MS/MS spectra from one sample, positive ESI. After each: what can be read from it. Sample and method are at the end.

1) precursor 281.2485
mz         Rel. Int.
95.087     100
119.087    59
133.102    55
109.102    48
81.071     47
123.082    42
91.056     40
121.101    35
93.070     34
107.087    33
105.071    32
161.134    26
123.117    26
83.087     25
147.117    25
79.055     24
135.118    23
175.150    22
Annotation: Ion formula C18H33O2+; adduct and structure open. RT = 7.2 min.
Peak formulas, by exact mass: 147.117: C11H15+ (C7H18O2 lost) | 135.118: C10H15+ (C8H18O2 lost) | 133.102: C10H13+ (C8H20O2 lost) | 123.117: C9H15+ (C9H18O2 lost) | 109.102: C8H13+ (C10H20O2 lost) | 107.087: C8H11+ (C10H22O2 lost) | 105.071: C8H9+ (C10H24O2 lost) | 93.070: C7H9+ (C11H24O2 lost) | 91.056: C7H7+ (C11H26O2 lost) | 83.087: C6H11+ (C12H22O2 lost) | 81.071: C6H9+ | 79.055: C6H7+

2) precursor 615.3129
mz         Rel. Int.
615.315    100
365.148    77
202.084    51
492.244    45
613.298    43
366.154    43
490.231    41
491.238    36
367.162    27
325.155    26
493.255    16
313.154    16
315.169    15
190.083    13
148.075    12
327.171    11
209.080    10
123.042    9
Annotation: Tentatively Urobilinogen, CCC1=C(C)C(Cc2[nH]c(Cc3[nH]c(CC4NC(=O)C(C)=C4CC)c(C)c3CCC(=O)O)c(CCC(=O)O)c2C)NC1=O (C33H44N4O6, [M+Na]+). RT = 4.7 min.
Peak formulas, by exact mass: 615.315: C33H44N4NaO6+ (precursor) | 493.255: C26H36N3NaO5+• | 492.244: C32H32N2O3+• | 491.238: C32H31N2O3+ (CH13N2NaO3 lost) | 490.231: C26H33N3NaO5+ (C7H11NO lost) | 325.155: C17H22N2NaO3+ | 313.154: C16H22N2NaO3+ | 190.083: C6H12N3O4+ | 148.075: C7H11NNaO+
Chance of each structure for C33H44N4O6 [M+Na]+: Urobilinogen, CCC1=C(C)C(Cc2[nH]c(Cc3[nH]c(CC4NC(=O)C(C)=C4CC)c(C)c3CCC(=O)O)c(CCC(=O)O)c2C)NC1=O (0.60) | CCC1=C(C)C(Cc2[nH]c(Cc3[nH]c(CC4NC(=O)C(CC)=C4C)c(C)c3CCC(=O)O)c(CCC(=O)O)c2C)NC1=O (0.05) | other (0.35)

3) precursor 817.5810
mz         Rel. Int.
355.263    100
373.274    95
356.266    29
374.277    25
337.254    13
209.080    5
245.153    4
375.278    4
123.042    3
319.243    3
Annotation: Best ion formula, uncertain: C48H81O10+. RT = 5.3 min

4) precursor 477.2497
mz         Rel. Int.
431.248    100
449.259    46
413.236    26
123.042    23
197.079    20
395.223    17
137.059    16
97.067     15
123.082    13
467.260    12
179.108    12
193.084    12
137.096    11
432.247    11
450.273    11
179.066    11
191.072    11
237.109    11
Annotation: Best ion formula, uncertain: C26H37O8+. RT = 6.4 min

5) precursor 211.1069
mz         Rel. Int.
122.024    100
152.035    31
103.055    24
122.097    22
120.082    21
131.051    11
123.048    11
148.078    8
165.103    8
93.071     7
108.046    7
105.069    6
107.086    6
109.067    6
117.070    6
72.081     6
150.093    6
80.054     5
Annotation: Ion C10H15N2O3+, likely [M+H]+ of C10H14N2O3; structure open. RT = 1.4 min.
Peak formulas, by exact mass: 165.103: C9H13N2O+ (CH2O2 lost) | 152.035: C7H6NO3+ (C3H9N lost) | 150.093: C9H12NO+ (CH3NO2 lost) | 122.097: C8H12N+ (C2H3NO3 lost) | 122.024: C6H4NO2+ (C4H11NO lost) | 120.082: C8H10N+ (C2H5NO3 lost) | 117.070: C9H9+ (CH6N2O3 lost) | 108.046: C6H6NO+ (C4H9NO2 lost) | 107.086: C8H11+ (C2H4N2O3 lost) | 103.055: C8H7+ (C2H8N2O3 lost) | 93.071: C7H9+ (C3H6N2O3 lost) | 72.081: C4H10N+ (C6H5NO3 lost)

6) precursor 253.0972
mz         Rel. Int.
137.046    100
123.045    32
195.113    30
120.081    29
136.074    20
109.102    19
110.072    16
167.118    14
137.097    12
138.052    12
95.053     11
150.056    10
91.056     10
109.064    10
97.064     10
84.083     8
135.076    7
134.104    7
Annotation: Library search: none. No formula scored well. Small ions: 120.081 C8H10N+. Often a marker: 120.081 (phenylalanine immonium); isomers are possible. RT = 0.4 min

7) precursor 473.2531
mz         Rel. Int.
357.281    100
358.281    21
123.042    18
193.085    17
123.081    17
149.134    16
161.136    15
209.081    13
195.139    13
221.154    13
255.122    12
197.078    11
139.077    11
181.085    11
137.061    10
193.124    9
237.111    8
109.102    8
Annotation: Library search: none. No formula scored well. Small ions: 149.134 C11H17+, 109.102 C8H13+. RT = 5.6 min

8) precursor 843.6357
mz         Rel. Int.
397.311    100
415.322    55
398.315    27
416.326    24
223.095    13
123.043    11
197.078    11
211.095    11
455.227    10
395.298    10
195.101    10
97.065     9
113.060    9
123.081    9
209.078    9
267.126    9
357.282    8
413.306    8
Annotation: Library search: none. No formula scored well. Small ions: 97.065 C6H9O+. RT = 6.6 min

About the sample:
Study organism: Homo sapiens
Instrument: maXis
Method: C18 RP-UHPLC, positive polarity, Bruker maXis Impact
Extract: ethanol
Study: CIAO C18-LC-MS/MS Positive Polarity
Accession: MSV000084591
